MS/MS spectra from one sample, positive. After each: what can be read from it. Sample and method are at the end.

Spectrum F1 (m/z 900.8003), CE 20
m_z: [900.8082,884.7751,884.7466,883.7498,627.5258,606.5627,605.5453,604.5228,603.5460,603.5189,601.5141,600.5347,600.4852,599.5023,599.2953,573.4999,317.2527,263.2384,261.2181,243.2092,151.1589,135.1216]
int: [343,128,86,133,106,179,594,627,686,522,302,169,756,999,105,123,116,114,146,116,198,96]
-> The ion is C57H106NO6+. Eluted at 521 s.

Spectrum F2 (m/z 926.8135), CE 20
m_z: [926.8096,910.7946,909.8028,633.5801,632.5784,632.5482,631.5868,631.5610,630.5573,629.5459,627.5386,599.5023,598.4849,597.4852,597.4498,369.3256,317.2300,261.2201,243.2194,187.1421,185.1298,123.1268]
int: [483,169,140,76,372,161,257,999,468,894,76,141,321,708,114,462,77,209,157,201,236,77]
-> The ion is C59H108NO6+. Class: Glycerolipids. Eluted at 529 s.
Peaks: 926.8096 precursor; 910.7946 C59H106O6+•; 632.5784 C37H78NO6+; 631.5868 C38H79O6+; 630.5573 C41H74O4+•; 629.5459 C41H73O4+; 627.5386 C41H71O4+; 599.5023 C39H67O4+; 598.4849 C38H64NO4+; 597.4852 C39H65O4+; 317.2300 C17H33O5+; 261.2201 C18H29O+

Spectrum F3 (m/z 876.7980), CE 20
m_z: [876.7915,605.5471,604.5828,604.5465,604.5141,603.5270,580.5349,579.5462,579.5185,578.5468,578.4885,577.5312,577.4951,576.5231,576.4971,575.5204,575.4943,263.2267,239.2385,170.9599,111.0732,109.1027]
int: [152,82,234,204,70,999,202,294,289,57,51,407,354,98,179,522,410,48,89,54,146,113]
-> Tentative composition C55H106NO6+. Eluted at 534 s.

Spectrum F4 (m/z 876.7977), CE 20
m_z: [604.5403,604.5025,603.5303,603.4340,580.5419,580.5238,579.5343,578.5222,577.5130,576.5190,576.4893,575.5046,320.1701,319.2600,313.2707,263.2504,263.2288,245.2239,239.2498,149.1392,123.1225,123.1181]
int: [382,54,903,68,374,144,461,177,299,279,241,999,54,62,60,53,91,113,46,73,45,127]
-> The ion is C55H106NO6+. Class: Glycerolipids. A better scan would help confirm this. Eluted at 535 s.
Peaks: 604.5403 C39H72O4+•; 579.5343 C37H71O4+; 576.5190 C33H70NO6+; 575.5046 C37H67O4+

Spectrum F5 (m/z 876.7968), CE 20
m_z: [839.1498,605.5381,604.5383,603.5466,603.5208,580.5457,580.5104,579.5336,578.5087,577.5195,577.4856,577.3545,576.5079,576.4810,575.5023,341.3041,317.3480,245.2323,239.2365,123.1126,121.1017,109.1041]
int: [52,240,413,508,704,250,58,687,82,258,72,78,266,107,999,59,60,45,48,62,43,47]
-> The ion is C55H106NO6+. Class: Glycerolipids. A better scan would help confirm this. Eluted at 536 s.
Peaks: 605.5381 C38H71NO4+•; 604.5383 C39H72O4+•; 603.5208 C38H69NO4+•; 579.5336 C37H71O4+; 577.5195 C37H69O4+; 577.4856 C36H65O5+; 575.5023 C37H67O4+; 341.3041 C21H41O3+; 239.2365 C16H31O+; 121.1017 C9H13+

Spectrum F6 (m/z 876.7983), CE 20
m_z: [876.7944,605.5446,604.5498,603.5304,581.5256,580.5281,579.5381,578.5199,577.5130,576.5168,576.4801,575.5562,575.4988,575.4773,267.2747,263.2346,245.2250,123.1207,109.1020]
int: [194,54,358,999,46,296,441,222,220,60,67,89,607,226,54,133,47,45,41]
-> The ion is C55H106NO6+. Class: Glycerolipids. A better scan would help confirm this. Eluted at 536 s.
Peaks: 876.7944 precursor; 604.5498 C35H74NO6+; 603.5304 C39H71O4+; 580.5281 C36H70NO4+; 579.5381 C37H71O4+; 576.5168 C33H70NO6+; 245.2250 C18H29+; 109.1020 C8H13+

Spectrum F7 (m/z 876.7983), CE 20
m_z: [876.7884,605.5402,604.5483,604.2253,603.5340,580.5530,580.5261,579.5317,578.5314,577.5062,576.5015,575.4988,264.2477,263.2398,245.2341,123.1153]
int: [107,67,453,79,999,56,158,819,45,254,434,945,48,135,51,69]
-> The ion is C55H106NO6+. Class: Glycerolipids. A better scan would help confirm this. Eluted at 536 s.
Peaks: 604.5483 C35H74NO6+; 603.5340 C39H71O4+; 580.5261 C36H70NO4+; 579.5317 C37H71O4+

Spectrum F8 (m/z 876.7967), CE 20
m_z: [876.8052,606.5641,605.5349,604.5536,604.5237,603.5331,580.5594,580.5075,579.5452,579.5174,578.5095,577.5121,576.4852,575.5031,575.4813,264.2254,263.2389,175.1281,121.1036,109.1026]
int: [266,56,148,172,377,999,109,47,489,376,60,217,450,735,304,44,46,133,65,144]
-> The ion is C55H106NO6+. A better scan would help confirm this. Eluted at 537 s.

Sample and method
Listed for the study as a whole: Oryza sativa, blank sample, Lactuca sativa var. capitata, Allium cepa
Acquired on: Waters Xevo G2 Q-Tof
Sample: tissue: leaf, stem; organism: Helianthus annuus; cultivar: Good smile
Project: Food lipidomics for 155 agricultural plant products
